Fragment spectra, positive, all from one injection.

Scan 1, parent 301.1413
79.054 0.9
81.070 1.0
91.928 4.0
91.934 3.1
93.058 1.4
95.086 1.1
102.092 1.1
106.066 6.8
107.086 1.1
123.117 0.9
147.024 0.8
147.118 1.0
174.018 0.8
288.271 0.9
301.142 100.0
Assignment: Ion formula probably C16H22NaO4+. This scan alone may not settle the call. It comes off at 17.1 min.

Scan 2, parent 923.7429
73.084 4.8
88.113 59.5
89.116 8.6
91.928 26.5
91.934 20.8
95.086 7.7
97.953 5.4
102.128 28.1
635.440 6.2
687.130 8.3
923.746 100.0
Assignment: Ion formula probably C57H104KO6+. Another ion of the same compound would help confirm this. It comes off at 17.0 min.

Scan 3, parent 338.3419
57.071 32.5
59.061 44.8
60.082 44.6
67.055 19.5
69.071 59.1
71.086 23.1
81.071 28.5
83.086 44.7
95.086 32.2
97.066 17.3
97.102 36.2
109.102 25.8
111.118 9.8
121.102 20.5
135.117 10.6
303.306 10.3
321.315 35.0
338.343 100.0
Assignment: Precursor loses NH3 to 321.315, H2O + NH3 to 303.306. Fragment formulas: 83.086 C6H11+, 69.071 C5H9+, 60.082 C3H10N+. Ion C22H44NO+, likely [M+H]+ of C22H43NO; structure open. (p = 0.81). It comes off at 16.9 min.

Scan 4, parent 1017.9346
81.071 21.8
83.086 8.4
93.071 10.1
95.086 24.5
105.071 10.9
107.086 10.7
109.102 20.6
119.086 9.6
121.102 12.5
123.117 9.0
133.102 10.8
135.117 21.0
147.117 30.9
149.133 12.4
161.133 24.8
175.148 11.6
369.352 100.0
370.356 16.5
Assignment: By mass alone: 121.102 C9H13+, 119.086 C9H11+, 109.102 C8H13+, 107.086 C8H11+, 105.071 C8H9+, 95.086 C7H11+, 93.071 C7H9+, 81.071 C6H9+. It comes off at 17.0 min.

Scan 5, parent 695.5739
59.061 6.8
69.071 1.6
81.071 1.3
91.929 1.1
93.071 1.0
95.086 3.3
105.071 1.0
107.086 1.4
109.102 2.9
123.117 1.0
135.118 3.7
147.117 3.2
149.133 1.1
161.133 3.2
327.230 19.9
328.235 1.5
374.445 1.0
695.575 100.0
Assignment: A weak lead: CE 20:4, C47H76O2, [M+Na]+. This scan alone may not settle the call. (p = 0.52). It comes off at 16.9 min.

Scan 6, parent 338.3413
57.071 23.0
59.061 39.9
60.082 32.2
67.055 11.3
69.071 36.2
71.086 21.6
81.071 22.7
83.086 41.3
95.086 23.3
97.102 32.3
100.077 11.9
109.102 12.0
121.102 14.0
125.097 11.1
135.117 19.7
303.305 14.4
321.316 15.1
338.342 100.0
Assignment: Precursor loses NH3 to 321.316, H2O + NH3 to 303.305. Main product ions: 97.102 C7H13+, 95.086 C7H11+, 83.086 C6H11+, 69.071 C5H9+, 60.082 C3H10N+, 57.071 C4H9+. Ion C22H44NO+, likely [M+H]+ of C22H43NO; structure open. (p = 0.81). It comes off at 16.7 min.

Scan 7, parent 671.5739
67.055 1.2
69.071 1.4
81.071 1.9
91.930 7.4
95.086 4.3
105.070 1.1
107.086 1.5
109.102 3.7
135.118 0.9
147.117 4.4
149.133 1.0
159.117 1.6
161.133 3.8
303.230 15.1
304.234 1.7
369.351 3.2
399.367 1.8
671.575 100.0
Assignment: Assigned ions: 303.230 C18H32NaO2+, 147.117 C11H15+, 95.086 C7H11+. Likely the lipid CE 18:2 (C45H76O2, [M+Na]+). (p = 0.76). It comes off at 17.1 min.

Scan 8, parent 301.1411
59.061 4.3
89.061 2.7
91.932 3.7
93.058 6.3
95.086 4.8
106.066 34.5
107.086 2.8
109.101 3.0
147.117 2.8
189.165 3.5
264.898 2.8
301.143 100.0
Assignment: Fragment formulas: 189.165 C14H21+, 147.117 C11H15+, 109.101 C8H13+, 107.086 C8H11+, 95.086 C7H11+. Ion formula probably C16H22NaO4+. It comes off at 16.8 min.

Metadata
Species: Homo sapiens
Instrument: Q-Exactive
Preparation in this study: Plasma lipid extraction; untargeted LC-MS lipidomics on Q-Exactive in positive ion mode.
Method: positive mode LC-MS, Q-Exactive
Clinical group: normal control
Material: plasma
Study: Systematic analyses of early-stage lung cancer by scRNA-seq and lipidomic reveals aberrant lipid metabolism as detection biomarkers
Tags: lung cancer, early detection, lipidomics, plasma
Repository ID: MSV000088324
